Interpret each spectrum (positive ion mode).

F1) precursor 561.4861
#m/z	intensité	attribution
95.085	276	C7H11+
107.082	141
109.099	304
111.114	158
121.100	206	C9H13+
123.117	252	C9H15+
133.099	172
137.132	163	C10H17+
147.114	141
149.132	215	C11H17+
151.146	145
163.149	134	C12H19+
171.118	132
263.236	239	C18H31O+
264.241	155
265.214	140	C17H29O2+
279.232	402	C18H31O2+
293.246	338	C19H33O2+
307.265	170	C20H35O2+
405.374	127	C27H49O2+
419.394	158
459.374	136
525.464	161	C36H61O2+ loss of 2 H2O
526.466	123
543.474	291	C36H63O3+ loss of H2O
544.484	130
559.409	151
561.488	999	precursor
Ion formula probably C36H65O4+. It comes off at 581 s.

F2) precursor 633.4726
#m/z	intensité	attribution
135.117	72	C10H15+
151.146	75
154.993	53
157.118	69
177.050	79
177.162	67	C13H21+
178.165	75
181.159	65	C12H21O+
210.125	74
247.241	231	C18H31+
248.245	251
250.178	53
265.251	183	C18H33O+
266.256	218
267.259	122
297.278	295	C19H37O2+
298.281	287
299.284	81
319.193	415	C16H31O4S+
320.194	88
321.237	151
337.203	999	C16H33O5S+
337.267	60
338.207	249
355.215	181	C16H35O6S+
359.226	54	C19H35O4S+
631.349	68
633.475	193	precursor
Ion formula probably C35H69O7S+. It comes off at 582 s.

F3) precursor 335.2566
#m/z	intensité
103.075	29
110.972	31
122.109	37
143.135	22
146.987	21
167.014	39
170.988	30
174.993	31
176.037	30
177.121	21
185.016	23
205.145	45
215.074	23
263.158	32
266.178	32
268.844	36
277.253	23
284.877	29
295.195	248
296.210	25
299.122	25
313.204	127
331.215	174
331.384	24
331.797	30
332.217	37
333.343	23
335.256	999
The ion is C19H36NaO3+. This ion alone may not settle the call. It comes off at 598 s.

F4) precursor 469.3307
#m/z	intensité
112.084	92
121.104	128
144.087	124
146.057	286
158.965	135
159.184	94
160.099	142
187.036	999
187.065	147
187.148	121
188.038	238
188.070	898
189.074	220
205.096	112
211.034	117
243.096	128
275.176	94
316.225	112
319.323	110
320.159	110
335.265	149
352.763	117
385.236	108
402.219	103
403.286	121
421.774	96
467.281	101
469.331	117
Fragments with one fitting formula: 159.184 C9H23N2+. Formula: undetermined. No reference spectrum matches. It comes off at 599 s.

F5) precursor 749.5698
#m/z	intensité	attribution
96.085	75
129.101	78
147.115	89
149.132	107	C11H17+
181.122	92	C11H17O2+
195.135	145
196.147	84
201.161	113	C15H21+
206.127	98
213.047	87
215.173	92
216.179	130
258.954	87
263.199	98	C17H27O2+
302.237	89
313.203	98	C17H29O5+
321.256	99	C24H33+
335.256	106	C21H35O3+
357.277	999	C24H37O2+
358.284	211
363.291	140	C23H39O3+
363.329	89
375.290	84	C24H39O3+
379.282	106	C23H39O4+
398.269	84
407.322	127
421.133	93
435.328	163	C30H43O2+
Ion formula probably C48H77O6+. It comes off at 602 s.

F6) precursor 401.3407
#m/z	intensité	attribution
109.067	28
115.962	46
119.952	30
131.087	33
135.045	24
137.060	999	C8H9O2+
138.063	71
145.100	25
149.093	51
151.077	36
152.081	25
162.978	24
163.074	128	C10H11O2+
164.077	25
165.941	32
173.095	24
177.090	422	C11H13O2+
178.095	62
191.107	96	C12H15O2+
205.130	24
229.926	23
235.984	24
247.933	23
333.249	25
347.991	31
373.974	24
393.970	29
395.989	23
Ion formula probably C27H45O2+. A better scan would help confirm this. It comes off at 604 s.
Ranked candidates for C27H44O2 [M+H]+: 2,8-dimethyl-2-(4,8,12-trimethyltridecyl)chromen-6-ol, Cc1cc(O)cc2c1OC(C)(CCCC(C)CCCC(C)CCCC(C)C)C=C2: 0.12; CC(C)=CCCC(C)CCCC(C)CCCC1(C)CCc2cc(O)cc(C)c2O1: 0.10; CC(=CCCC(C)CCCC1(C)CCc2cc(O)cc(C)c2O1)CCCC(C)C: 0.05; CC(=CCCC1(C)CCc2cc(O)cc(C)c2O1)CCCC(C)CCCC(C)C: 0.04; Cc1cc(O)cc2c1OC(C)(C=CCC(C)CCCC(C)CCCC(C)C)CC2: 0.03; none of these: 0.66

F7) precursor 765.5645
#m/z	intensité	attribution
109.102	63	C8H13+
145.100	78	C11H13+
199.145	59
201.158	68
211.158	68
215.180	75	C16H23+
245.155	208	C16H21O2+
247.165	71
255.173	118	C18H23O+
259.170	63	C17H23O2+
277.213	68	C18H29O2+
309.255	368	C23H33+
310.262	130
319.246	74	C17H35O5+
321.251	67
326.780	62
337.252	329	C24H33O+
338.257	82
339.268	103	C24H35O+
355.262	999	C24H35O2+
356.265	261
357.279	604	C24H37O2+
358.282	184
373.273	274	C24H37O3+
374.284	102
729.540	375	C48H73O5+ loss of 2 H2O
730.545	291
731.552	81
Ion formula probably C48H77O7+. It comes off at 606 s.
Ranked candidates for C48H76O7 [M+H]+: CC(CCC(=O)OC1CCC2(C)C(CCC3C2CC(O)C2(C)C(C(C)CCC(=O)O)CCC32)C1)C1CCC2C3CCC4CC(O)CCC4(C)C3CC(=O)C12C: 0.14; none of these: 0.86

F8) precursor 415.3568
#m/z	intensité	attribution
123.084	65
133.023	22
139.086	22
149.104	25
151.076	999	C9H11O2+
152.078	148
159.084	22
165.093	35
177.092	98	C11H13O2+
187.150	20
189.003	28
191.107	355	C12H15O2+
192.112	62
205.123	110	C13H17O2+
206.128	26
211.219	24
219.138	27
220.135	22
243.171	20
291.122	24
413.385	20
Ion formula probably C28H47O2+. A better scan would help confirm this. It comes off at 633 s.
Ranked candidates for C28H46O2 [M+H]+: CC(C)=CCCC(C)CCCC(C)CCCC1(C)CCc2cc(O)c(C)c(C)c2O1: 0.11; CC(C)=CCCC(C)CCCC(C)CCCC1(C)CCc2c(C)c(O)cc(C)c2O1: 0.04; CC(=CCCC(C)CCCC1(C)CCc2c(C)c(O)cc(C)c2O1)CCCC(C)C: 0.04; CC(=CCCC(C)CCCC1(C)CCc2cc(O)c(C)c(C)c2O1)CCCC(C)C: 0.04; CC(=CCCC1(C)CCc2cc(O)c(C)c(C)c2O1)CCCC(C)CCCC(C)C: 0.03; none of these: 0.74

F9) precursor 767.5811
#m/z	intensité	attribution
135.118	32
147.116	30
149.133	29
161.132	31
175.148	38
176.148	23
187.146	21
189.163	34
203.179	31
215.177	40
216.179	23
221.153	32
229.194	24
235.168	31
243.212	30
247.171	59
261.187	44
263.202	31
275.200	31
321.263	31
339.268	124	C24H35O+
340.271	29
355.269	40
357.280	999	C24H37O2+
358.283	331
359.283	39
713.558	25
731.564	25
[M+H]+ of C48H78O7; a weak lead is CC(CCC(=O)OC1CCC2(C)C(CCC3C2CC(O)C2(C)C(C(C)CCC(=O)O)CCC32)C1)C1CCC2C3CCC4CC(O)CCC4(C)C3CC(O)C12C or something close to it. Class: Steroids and steroid derivatives. It comes off at 645 s.
Ranked candidates for C48H78O7 [M+H]+: CC(CCC(=O)OC1CCC2(C)C(C1)CC(O)C1C2CCC2(C)C(C(C)CCC(=O)O)CCC12)C1CCC2C3C(O)CC4CC(O)CCC4(C)C3CCC12C: 0.12; CC(CCC(=O)OC1CCC2(C)C(CCC3C2CC(O)C2(C)C(C(C)CCC(=O)O)CCC32)C1)C1CCC2C3CCC4CC(O)CCC4(C)C3CC(O)C12C: 0.08; CC(CCC(=O)O)C1CCC2C3C(O)CC4CC(OC(=O)CCC(C)C5CCC6C7CCC8CC(O)CCC8(C)C7CC(O)C56C)CCC4(C)C3CCC12C: 0.03; CC(CCC(=O)OC1CCC2(C)C(C1)CC(O)C1C2CCC2(C)C(C(C)CCC(=O)O)CCC12)C1CCC2C3CC(O)C4CC(O)CCC4(C)C3CCC12C: 0.03; CC(CCC(=O)OC1CC2CC(O)CCC2(C)C2CCC3(C)C(C(C)CCC(=O)O)CCC3C12)C1CCC2C3C(O)CC4CC(O)CCC4(C)C3CCC12C: 0.03; none of these: 0.71

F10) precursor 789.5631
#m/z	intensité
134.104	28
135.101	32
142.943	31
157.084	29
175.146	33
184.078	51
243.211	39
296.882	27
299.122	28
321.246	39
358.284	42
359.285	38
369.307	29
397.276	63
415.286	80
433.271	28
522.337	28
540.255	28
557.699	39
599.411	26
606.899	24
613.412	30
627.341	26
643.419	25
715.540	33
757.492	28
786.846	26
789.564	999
The ion is C48H78NaO7+. This ion alone may not settle the call. It comes off at 646 s.

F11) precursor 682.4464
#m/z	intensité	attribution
95.084	247	C7H11+
105.067	150
120.044	200	C7H6NO+
133.100	157	C10H13+
135.117	263	C10H15+
138.055	259	C7H8NO2+
147.117	180	C11H15+
161.133	319	C12H17+
175.150	320
189.163	999	C14H21+
191.183	173
201.164	312	C15H21+
203.181	517
204.188	152
215.177	177	C16H23+
217.194	202	C16H25+
219.175	247	C15H23O+
253.194	168	C19H25+
283.240	170	C21H31+
297.258	175	C22H33+
311.275	160	C23H35+
313.253	155	C22H33O+
329.288	190
405.352	657	C30H45+
423.360	249	C30H47O+
424.359	192	C29H46NO+
527.388	367	C37H51O2+
528.390	252
[M+H]+ of C44H59NO5; a weak lead is 7-Epizucchini factor A, CC1(COC(=O)c2ccccc2)CCC2(C)CCC3(C)C4=C(CCC3(C)C2C1)C1(C)CCC(OC(=O)c2ccc(N)cc2)C(C)(C)C1CC4O or something close to it. It comes off at 659 s.
Ranked candidates for C44H59NO5 [M+H]+: 7-Epizucchini factor A, CC1(COC(=O)c2ccccc2)CCC2(C)CCC3(C)C4=C(CCC3(C)C2C1)C1(C)CCC(OC(=O)c2ccc(N)cc2)C(C)(C)C1CC4O: 0.24; none of these: 0.76

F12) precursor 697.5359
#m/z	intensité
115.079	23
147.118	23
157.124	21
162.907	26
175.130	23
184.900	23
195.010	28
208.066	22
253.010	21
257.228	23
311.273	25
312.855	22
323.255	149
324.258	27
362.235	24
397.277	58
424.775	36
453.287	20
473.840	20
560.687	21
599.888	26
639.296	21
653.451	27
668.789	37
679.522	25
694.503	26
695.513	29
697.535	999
Ion formula probably C42H74NaO6+. This ion alone may not settle the call. It comes off at 742 s.

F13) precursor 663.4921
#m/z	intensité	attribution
128.033	160
175.137	98
199.128	77
280.821	95
284.819	83
285.239	98	C17H33O3+
289.234	87	C16H33O4+
327.254	75	C19H35O4+
334.232	138	C18H33NNaO3+
346.789	75
349.264	85
359.729	87
359.850	73
363.889	97
388.761	100
395.255	78	C21H35N2O5+
421.268	163	C21H38N2NaO5+
435.289	75
475.314	83	C25H44N2NaO5+
576.454	202	C33H63NNaO5+ loss of C3H5NO2
598.034	77
630.448	103
638.750	83
645.475	88	C36H66N2NaO6+ loss of H2O
661.043	77
661.444	92
661.846	82
663.492	999	precursor
[M+Na]+ of C36H68N2O7; a weak lead is CCCCCCCCCCCC(=O)OC(CCCCCCCCCC)CCCCCCCC(=O)NCC(=O)NC(CO)C(=O)O or something close to it. Class: Carboxylic acids and derivatives. This ion alone may not settle the call. It comes off at 754 s.

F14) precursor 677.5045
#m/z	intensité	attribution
128.024	57
156.098	52	C6H15NNaO2+
170.029	56	C3H8NO7+
177.164	49	C13H21+
184.893	60
201.172	78
207.109	54	C9H16N2NaO2+
245.205	71
260.132	49
285.808	49
313.204	51
327.202	56
373.289	52
388.277	56
412.721	53
435.282	125	C22H40N2NaO5+
436.279	129
460.074	59
508.510	93	C33H66NO2+
509.845	61
564.378	49
590.473	160
591.475	115	C35H63N2O5+ loss of C2H7NaO2
659.529	57
660.488	81
674.479	56
675.963	62
677.508	999	precursor
Ion formula probably C37H70N2NaO7+. This spectrum alone may not be enough to confirm it. It comes off at 763 s.
Ranked candidates for C37H70N2O7 [M+Na]+: CC(C)CCCCCCCCCCCC(=O)OC(CCCCCCCCCCCC(C)C)CC(=O)NCC(=O)NC(CO)C(=O)O: 0.26; NAGlySer 15:0/17:0, CCCCCCCCCCCCCCC(=O)OC(CCCCCCCC)CCCCCCCC(=O)NCC(=O)NC(CO)C(=O)O: 0.04; CCCC(C)CCCCCCCCCC(CC(=O)NCC(=O)NC(CO)C(=O)O)OC(=O)CCCCCCCCCCCC(C)C: 0.03; none of these: 0.67

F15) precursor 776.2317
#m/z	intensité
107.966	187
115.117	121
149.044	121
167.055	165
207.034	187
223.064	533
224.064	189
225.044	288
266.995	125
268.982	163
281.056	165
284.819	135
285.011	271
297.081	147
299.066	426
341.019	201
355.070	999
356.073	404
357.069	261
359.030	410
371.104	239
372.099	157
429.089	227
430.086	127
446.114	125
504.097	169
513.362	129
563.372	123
Likely siloxane background ion. A better scan would help confirm this. It comes off at 812 s.

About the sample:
Species: Homo sapiens
MS platform: maXis
Run details: method: organic extract, maXis; material: gastrointestinal mucosal biopsy or stool
Dataset: Human dataset
Tags: Human, Gastrointestinal tract
MassIVE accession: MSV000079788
